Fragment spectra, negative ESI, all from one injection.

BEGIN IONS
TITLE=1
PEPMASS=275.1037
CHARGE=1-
275.104 100 C14H15N2O4- (precursor)
231.113 17 C13H15N2O2-
215.081 15 C12H11N2O2-
124.027 15
111.019 8 C4H3N2O2-
214.088 7
END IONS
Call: Best ion formula, uncertain: C14H15N2O4-. This scan alone may not settle the call. Eluted at 60 s. Energy setting: 57.

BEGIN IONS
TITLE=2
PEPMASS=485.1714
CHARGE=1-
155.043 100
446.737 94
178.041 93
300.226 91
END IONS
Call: Best ion formula, uncertain: C28H25N2O6-. Eluted at 64 s. Energy setting: 57.

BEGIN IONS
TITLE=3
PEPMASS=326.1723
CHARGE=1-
326.173 100 C15H24N3O5- (precursor)
116.071 46 C5H10NO2-
209.093 17 C10H13N2O3-
97.816 8
125.398 8
302.570 8
END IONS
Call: Ion formula C15H24N3O5-; adduct and structure open. This scan alone may not settle the call. Eluted at 100 s. Energy setting: 57.

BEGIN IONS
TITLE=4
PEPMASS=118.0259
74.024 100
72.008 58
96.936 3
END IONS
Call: Best ion formula, uncertain: C2H4N3O3-. The spectrum may be mixed. Eluted at 163 s. Energy setting: 57.

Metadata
Mass spectrometer: Thermo Q Exactive HF hybrid Orbitrap
Run type: medium control
Medium: Brain Heart Infusion
Treatment: Loxapinesuccinate
Dose: 20 µM
Material: bacterial growth medium
Sample: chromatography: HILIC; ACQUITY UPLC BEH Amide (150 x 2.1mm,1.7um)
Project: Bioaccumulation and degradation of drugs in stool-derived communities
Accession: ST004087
